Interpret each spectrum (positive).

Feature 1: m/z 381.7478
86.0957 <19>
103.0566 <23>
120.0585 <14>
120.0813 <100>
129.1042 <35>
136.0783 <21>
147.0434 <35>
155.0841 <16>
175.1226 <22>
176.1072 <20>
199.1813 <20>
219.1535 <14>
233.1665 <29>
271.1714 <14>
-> Fragments with one fitting formula: 155.0841 C12H11+, 86.0957 C5H12N+. Possible markers: 86.0957 (leucine or isoleucine immonium). tR 4.3 min.

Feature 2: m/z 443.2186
110.0721 <8>
117.0350 <11>
120.0799 <14>
129.1043 <9>
136.0745 <14> C8H10NO+
137.0615 <13>
145.0301 <51>
146.0218 <7>
146.0600 <6> C9H8NO+
149.0608 <15>
177.0535 <100> C10H9O3+
178.0595 <17>
250.1527 <8>
267.1716 <12> C19H23O+
-> Best ion formula, uncertain: C24H31N2O6+. Class: Cinnamic acids and derivatives. A better scan would help confirm this. tR 4.2 min.

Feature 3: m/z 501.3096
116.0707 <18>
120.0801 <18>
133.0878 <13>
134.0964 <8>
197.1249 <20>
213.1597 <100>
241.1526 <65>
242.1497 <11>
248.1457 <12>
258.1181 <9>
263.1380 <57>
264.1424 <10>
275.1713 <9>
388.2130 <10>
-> Fragments with one fitting formula: 134.0964 C9H12N+, 116.0707 C5H10NO2+. tR 4.2 min.

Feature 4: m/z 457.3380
86.0975 <34>
110.0703 <18> C5H8N3+
120.0843 <27>
129.1041 <20>
136.0761 <16> C8H10NO+
158.0847 <13>
165.0910 <41> C10H13O2+
177.0612 <17> C4H9N4O4+
185.1667 <28>
186.1643 <15>
199.1787 <100> C11H23N2O+
201.1006 <13> C12H13N2O+
213.1560 <14>
227.1731 <19> C12H23N2O2+
-> Best ion formula, uncertain: C23H45N4O5+. tR 4.2 min.

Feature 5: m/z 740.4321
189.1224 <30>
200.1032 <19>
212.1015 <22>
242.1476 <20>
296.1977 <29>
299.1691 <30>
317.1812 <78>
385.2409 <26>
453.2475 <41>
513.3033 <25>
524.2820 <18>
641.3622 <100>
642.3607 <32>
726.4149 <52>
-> Not annotated. tR 4.1 min.

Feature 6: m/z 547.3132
86.0960 <7> C5H12N+
116.0714 <10>
120.0802 <9>
145.0276 <6> C9H5O2+
159.0927 <6>
173.1262 <6> C8H17N2O2+
177.0557 <8>
178.0861 <100> C10H12NO2+
179.0894 <15>
229.1509 <6>
291.1713 <30> C21H23O+
292.1714 <7>
319.1611 <6>
-> Ion C28H43N4O7+, likely [M+H]+ of C28H42N4O7; structure open. tR 4.1 min.

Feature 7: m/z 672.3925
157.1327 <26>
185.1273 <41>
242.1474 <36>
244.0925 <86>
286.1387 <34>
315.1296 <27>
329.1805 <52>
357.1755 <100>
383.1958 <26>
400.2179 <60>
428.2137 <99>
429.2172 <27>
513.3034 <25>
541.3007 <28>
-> No annotation. tR 4.1 min.

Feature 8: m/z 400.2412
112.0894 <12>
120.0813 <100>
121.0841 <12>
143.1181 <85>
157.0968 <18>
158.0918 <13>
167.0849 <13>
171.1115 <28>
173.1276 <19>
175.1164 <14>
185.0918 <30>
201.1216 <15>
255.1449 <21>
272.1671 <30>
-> Fragments with one fitting formula: 143.1181 C7H15N2O+. tR 4.1 min.

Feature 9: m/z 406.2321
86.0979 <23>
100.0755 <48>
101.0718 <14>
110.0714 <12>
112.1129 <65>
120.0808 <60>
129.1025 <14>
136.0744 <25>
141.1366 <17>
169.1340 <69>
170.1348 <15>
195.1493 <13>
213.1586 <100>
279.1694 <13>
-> Fragments with one fitting formula: 141.1366 C8H17N2+, 129.1025 C6H13N2O+. tR 4.1 min.

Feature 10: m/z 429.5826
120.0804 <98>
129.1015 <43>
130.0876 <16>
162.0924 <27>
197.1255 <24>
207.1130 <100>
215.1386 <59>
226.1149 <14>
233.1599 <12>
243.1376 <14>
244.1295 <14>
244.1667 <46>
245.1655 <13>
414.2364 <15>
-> Not annotated. tR 4.3 min.

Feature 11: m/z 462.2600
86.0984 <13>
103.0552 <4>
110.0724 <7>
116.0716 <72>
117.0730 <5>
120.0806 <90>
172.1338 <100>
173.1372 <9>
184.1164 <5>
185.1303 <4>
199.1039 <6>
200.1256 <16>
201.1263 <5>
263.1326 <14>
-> Best ion formula, uncertain: C24H36N3O6+. tR 4.2 min.

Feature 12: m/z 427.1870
84.0464 <14>
84.0821 <15>
110.0754 <19>
120.0806 <26>
130.0854 <14> C6H12NO2+
145.0276 <39> C9H5O2+
149.0555 <16> C4H9N2O4+
158.0967 <16> C11H12N+
159.0931 <18>
163.0370 <14> C9H7O3+
177.0540 <100> C10H9O3+
187.1455 <15> C14H19+
209.1377 <12>
252.1109 <11>
-> Best ion formula, uncertain: C23H27N2O6+. tR 4.1 min.

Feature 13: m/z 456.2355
86.0985 <18>
110.0722 <12>
120.0804 <26>
129.1027 <16>
130.0639 <10> C9H8N+
136.0391 <21> C7H6NO2+
136.0762 <24>
143.1172 <14>
147.0450 <9>
159.0866 <13>
184.0733 <100>
187.1445 <14>
199.1795 <9>
215.1414 <19> C15H19O+
-> Ion C19H39NO9P+, likely [M+H]+ of C19H38NO9P; structure open. Class: Glycerophospholipids. A better scan would help confirm this. tR 4.0 min.

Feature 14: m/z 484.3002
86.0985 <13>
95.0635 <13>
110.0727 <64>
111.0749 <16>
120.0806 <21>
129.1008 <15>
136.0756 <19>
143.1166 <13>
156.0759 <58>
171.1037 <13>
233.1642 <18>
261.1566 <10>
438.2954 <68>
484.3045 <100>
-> Precursor loses CH2O2 to 438.2954. Fragments with one fitting formula: 136.0756 C8H10NO+. Possible markers: 136.0756 (tyrosine immonium). Formula candidates: C24H42N3O7+, score 0.48. tR 4.1 min.

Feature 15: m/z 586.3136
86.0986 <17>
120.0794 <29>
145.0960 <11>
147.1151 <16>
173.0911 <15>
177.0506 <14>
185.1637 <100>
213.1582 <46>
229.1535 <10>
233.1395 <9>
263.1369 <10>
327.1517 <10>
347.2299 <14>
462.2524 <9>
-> Fragments with one fitting formula: 145.0960 C6H13N2O2+. tR 4.3 min.

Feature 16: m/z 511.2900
116.0685 <15>
120.0817 <38>
147.1130 <19>
171.1102 <12> C6H16N2NaO2+
171.1493 <100> C9H19N2O+
172.1485 <21>
199.1447 <46>
217.1391 <11>
229.1555 <11>
233.1642 <35> C14H21N2O+
261.1585 <21>
262.1365 <13>
359.1945 <45>
416.2141 <43>
-> Best ion formula, uncertain: C26H40N4NaO5+. Another ion of the same compound would help confirm this. tR 4.3 min.

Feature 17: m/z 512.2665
120.0837 <12>
126.0234 <33>
145.0272 <11> C9H5O2+
177.0551 <48> C13H7N+•
185.1327 <12> C14H17+
197.1320 <10> C15H17+
201.1228 <12>
209.1317 <100> C16H17+
210.1353 <11>
227.1421 <14> C16H19O+
241.1597 <10> C14H25OS+
333.2221 <20> C21H33OS+
334.2246 <11> C24H30O+•
351.2271 <21> C24H31O2+
-> Best ion formula, uncertain: C26H42NO7S+. Class: Steroids and steroid derivatives. tR 4.2 min.

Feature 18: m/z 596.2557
120.0787 <20>
162.0547 <15> C9H8NO2+
208.0653 <46>
209.1307 <30> C16H17+
227.1429 <40> C16H19O+
227.1735 <20>
228.1494 <17> C16H20O+•
229.1545 <49>
319.2425 <40>
337.2535 <62> C21H37OS+
338.2538 <22> C16H36NO6+
462.2705 <100>
463.2825 <26>
554.2402 <23> C24H44NO9S2+ loss of C2H2O
-> Best ion formula, uncertain: C26H46NO10S2+. tR 4.2 min.
Candidates for C26H45NO10S2 [M+H]+, with the chance of each: 3-Sulfocholyltaurine, CC(CCC(=O)NCCS(=O)(=O)O)C1CCC2C3C(O)CC4CC(OS(=O)(=O)O)CCC4(C)C3CC(O)C12C (0.23); CC(CCC(=O)NCCS(=O)(=O)O)C1CCC2C3C(OS(=O)(=O)O)CC4CC(O)CCC4(C)C3CC(O)C12C (0.10); CC(CCC(=O)NCCS(=O)(=O)O)C1CCC2C3C(OS(=O)(=O)O)C(O)C4CC(O)CCC4(C)C3CCC12C (0.06); other (0.61)

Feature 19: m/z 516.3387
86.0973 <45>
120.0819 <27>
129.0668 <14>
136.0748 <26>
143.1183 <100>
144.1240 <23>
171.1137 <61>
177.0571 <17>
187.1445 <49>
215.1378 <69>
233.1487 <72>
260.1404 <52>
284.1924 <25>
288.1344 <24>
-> Ion formula C24H46N5O7+; adduct and structure open. A better scan would help confirm this. tR 4.1 min.

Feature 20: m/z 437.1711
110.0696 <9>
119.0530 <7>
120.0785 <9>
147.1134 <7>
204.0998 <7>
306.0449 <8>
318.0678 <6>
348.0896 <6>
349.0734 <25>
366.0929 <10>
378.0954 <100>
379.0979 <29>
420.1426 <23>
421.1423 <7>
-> Precursor loses NH3 to 420.1426, C3H9N to 378.0954. tR 4.1 min.

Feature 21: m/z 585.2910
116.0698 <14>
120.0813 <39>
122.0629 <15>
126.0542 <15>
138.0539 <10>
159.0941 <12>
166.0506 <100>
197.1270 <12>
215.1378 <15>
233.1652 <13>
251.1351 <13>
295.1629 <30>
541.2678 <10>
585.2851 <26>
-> Fragments with one fitting formula: 116.0698 C5H10NO2+. tR 4.0 min.

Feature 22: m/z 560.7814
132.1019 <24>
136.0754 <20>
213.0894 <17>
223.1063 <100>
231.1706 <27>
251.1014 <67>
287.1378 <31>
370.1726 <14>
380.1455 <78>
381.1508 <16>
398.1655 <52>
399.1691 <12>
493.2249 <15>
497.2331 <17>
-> Fragments with one fitting formula: 132.1019 C6H14NO2+. tR 4.0 min.

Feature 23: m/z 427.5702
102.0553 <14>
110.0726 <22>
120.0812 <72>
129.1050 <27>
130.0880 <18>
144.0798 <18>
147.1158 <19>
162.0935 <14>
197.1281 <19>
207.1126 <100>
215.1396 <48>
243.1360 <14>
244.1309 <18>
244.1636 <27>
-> Fragments with one fitting formula: 147.1158 C11H15+, 144.0798 C10H10N+, 102.0553 C4H8NO2+. tR 4.3 min.

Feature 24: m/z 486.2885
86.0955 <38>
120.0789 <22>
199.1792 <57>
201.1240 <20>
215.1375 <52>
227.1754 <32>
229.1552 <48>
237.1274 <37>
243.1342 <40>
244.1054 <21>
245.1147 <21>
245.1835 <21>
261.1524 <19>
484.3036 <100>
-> Best ion formula, uncertain: C25H44NO6S+. This spectrum alone may not be enough to confirm it. Much of the strong signal is not assigned to this ion. tR 4.1 min.

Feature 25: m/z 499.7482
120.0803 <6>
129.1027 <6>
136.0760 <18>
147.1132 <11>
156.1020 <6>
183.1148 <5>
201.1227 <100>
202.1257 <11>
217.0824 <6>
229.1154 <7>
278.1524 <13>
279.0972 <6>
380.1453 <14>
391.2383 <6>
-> Fragments with one fitting formula: 156.1020 C8H14NO2+, 136.0760 C8H10NO+, 129.1027 C6H13N2O+. Possible markers: 136.0760 (tyrosine immonium). tR 4.0 min.

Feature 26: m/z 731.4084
215.1380 <88> C10H19N2O3+
229.1561 <24>
242.1483 <57> C11H20N3O3+
248.1426 <26> C18H18N+
276.1349 <30>
362.2108 <37>
363.2092 <33>
370.2090 <71>
389.2193 <29>
472.2590 <27>
489.2809 <43>
490.2844 <30>
517.2742 <100>
518.2734 <40> C28H40NO8+
-> Ion C35H55N8O9+, likely [M+H]+ of C35H54N8O9; structure open. tR 4.1 min.

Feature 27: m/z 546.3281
86.0992 <22>
120.0809 <39>
158.0986 <14>
173.1297 <18>
183.1503 <14>
187.1454 <31>
191.1175 <44> C11H15N2O+
199.1819 <16>
215.1371 <14> C10H19N2O3+
219.1109 <34> C12H15N2O2+
228.0491 <13>
229.1543 <100> C11H21N2O3+
230.1568 <22>
243.1307 <17>
-> Ion C28H44N5O6+, likely [M+H]+ of C28H43N5O6; structure open. A better scan would help confirm this. tR 4.0 min.

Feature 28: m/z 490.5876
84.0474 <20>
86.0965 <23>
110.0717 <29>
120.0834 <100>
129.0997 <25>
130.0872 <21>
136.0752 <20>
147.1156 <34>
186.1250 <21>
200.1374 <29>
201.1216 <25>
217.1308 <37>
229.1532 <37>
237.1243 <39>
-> Fragments with one fitting formula: 147.1156 C11H15+, 86.0965 C5H12N+. Possible markers: 86.0965 (leucine or isoleucine immonium). tR 4.1 min.

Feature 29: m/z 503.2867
112.1128 <10>
116.0705 <9> C5H10NO2+
120.0811 <37>
129.1053 <6>
134.0978 <9>
136.0747 <9> C8H10NO+
169.1339 <28>
173.1257 <5>
197.1281 <9> C10H17N2O2+
213.0908 <7> C14H13O2+
213.1586 <100> C11H21N2O2+
214.1647 <15>
241.1538 <17> C12H21N2O3+
263.1359 <11> C14H19N2O3+
-> Ion C26H39N4O6+, likely [M+H]+ of C26H38N4O6; structure open. tR 4.2 min.

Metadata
Sample origin: Mus musculus
Acquired on: maXis
Preparation in this study: Frozen tissue extracted with methanol-water (7:3), sulfadimethoxine internal standard; reverse phase C18 LC, ESI positive, maXis Impact HD QTOF.
Study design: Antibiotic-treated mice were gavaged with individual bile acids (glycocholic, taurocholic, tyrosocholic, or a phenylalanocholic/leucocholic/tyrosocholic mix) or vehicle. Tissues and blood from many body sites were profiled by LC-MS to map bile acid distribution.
Material: caecum
Health: healthy
Treatment: gavage of phenylalanocholic, leucocholic and tyrosocholic acid mix
Background: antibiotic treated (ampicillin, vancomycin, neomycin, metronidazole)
Extract: methanol-water (7:3)
Method: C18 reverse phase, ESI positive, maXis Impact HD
Study: Antibiotic Mice All Tissue
